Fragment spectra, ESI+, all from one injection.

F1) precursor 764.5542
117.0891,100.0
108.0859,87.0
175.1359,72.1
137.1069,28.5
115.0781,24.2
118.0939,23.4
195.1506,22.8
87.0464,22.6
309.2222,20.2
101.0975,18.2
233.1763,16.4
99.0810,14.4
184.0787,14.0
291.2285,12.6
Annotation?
Low-mass fragments fit 137.1069 C8H13N2+, 99.0810 C6H11O+. No formula scored well. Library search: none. Eluted at 504 s.

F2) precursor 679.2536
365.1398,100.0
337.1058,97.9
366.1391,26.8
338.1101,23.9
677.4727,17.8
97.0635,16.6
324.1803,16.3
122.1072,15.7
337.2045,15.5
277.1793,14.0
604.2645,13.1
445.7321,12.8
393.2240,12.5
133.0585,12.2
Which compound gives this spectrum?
Best ion formula, uncertain: C36H35N6O8+. (p = 0.57). Eluted at 466 s.
Peak assignments: 277.1793 C17H25O3+; 366.1391 C29H18+•

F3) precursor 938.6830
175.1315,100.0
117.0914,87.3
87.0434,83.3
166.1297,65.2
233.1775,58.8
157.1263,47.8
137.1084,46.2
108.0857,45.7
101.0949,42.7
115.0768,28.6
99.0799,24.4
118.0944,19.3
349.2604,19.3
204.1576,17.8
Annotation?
Low-mass fragments fit 137.1084 C8H13N2+, 117.0914 C6H13O2+, 87.0434 C4H7O2+. No formula scored well. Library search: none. Eluted at 582 s.

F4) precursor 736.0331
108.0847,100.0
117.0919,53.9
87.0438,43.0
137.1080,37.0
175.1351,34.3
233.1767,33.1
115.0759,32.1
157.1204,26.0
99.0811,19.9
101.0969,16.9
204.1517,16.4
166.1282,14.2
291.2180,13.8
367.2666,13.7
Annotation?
Low-mass fragments fit 137.1080 C8H13N2+, 117.0919 C6H13O2+, 115.0759 C6H11O2+, 101.0969 C6H13O+, 99.0811 C6H11O+, 87.0438 C4H7O2+. No formula scored well. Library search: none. Eluted at 494 s.

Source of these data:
Source: Homo sapiens
MS platform: maXis
Study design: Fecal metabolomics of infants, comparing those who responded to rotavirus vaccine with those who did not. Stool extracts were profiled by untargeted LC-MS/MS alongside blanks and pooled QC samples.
Material: stool
Extract: 90% ethanol
Cesarean delivery: No
Treatment: antibiotic use: <6 months
Clinical group: rotavirus vaccine responder
Dataset: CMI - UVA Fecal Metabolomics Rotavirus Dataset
